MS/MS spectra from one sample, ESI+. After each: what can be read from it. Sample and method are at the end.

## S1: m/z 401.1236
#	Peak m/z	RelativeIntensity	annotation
1	117.033	302
2	123.046	1448
3	135.044	1392	C8H7O2+
4	145.029	1042	C9H5O2+
5	163.040	10000	C9H7O3+
6	164.042	1050
Call: Tentative composition C21H21O8+. A better scan would help confirm this. Observed at 4.5 min.

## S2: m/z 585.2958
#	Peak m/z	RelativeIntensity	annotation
1	98.060	1083	C5H8NO+
2	161.060	579	C10H9O2+
3	169.064	746
4	197.060	404	C13H9O2+
5	199.077	807	C13H11O2+
6	201.055	1814	C12H9O3+
7	202.059	386
8	227.071	5952	C14H11O3+
9	228.077	647
10	286.144	5239	C17H20NO3+
11	287.146	888
12	298.143	10000
13	299.147	2065
14	300.156	1116
Call: Ion formula C35H41N2O6+; adduct and structure open. Class: Benzodioxoles. Observed at 6.1 min.

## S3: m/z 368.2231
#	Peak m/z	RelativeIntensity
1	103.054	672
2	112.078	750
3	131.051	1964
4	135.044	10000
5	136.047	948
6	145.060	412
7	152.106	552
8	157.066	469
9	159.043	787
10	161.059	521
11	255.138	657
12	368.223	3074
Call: Ranked ion formulas (unconfirmed): C23H30NO3+, score 0.72. The first would be C23H29NO3 as [M+H]+. Assuming C23H30NO3+: main product ions: 161.059 C10H9O2+, 157.066 C11H9O+, 135.044 C8H7O2+, 103.054 C8H7+. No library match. Observed at 7.7 min.

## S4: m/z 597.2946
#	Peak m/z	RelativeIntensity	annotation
1	112.076	1985	C6H10NO+
2	135.044	2200	C8H7O2+
3	161.062	992
4	166.087	8149	C9H12NO2+
5	167.090	1023
6	201.053	854
7	227.071	1361	C14H11O3+
8	251.175	10000	C14H23N2O2+
9	252.180	1938
10	286.145	2200	C17H20NO3+
11	312.163	972
12	366.169	3848
13	367.175	1074
14	401.136	798
15	484.209	839
16	486.225	900
17	512.208	1591	C31H30NO6+ (loss of C5H11N)
18	597.296	2700	precursor
Call: Ion C36H41N2O6+, likely [M+H]+ of C36H40N2O6; structure open. Class: Benzodioxoles. Observed at 7.7 min.
Chance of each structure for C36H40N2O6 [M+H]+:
0.30 O=C(C1C(C=CC=Cc2ccc3c(c2)OCO3)C(C=Cc2ccc3c(c2)OCO3)C1C(=O)N1CCCCC1)N1CCCCC1
0.70 something else

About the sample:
Source given for the study: food metagenome
Mass spectrometer: maXis
Sample metadata: material: Turkey_NFS; method: C18 reverse phase UHPLC, ESI positive, Bruker maXis impact HD; extract: ethanol-water (19:1); setting: solid material, frozen
Data set: GFOP - Food - Beverage - Data set 1
Repository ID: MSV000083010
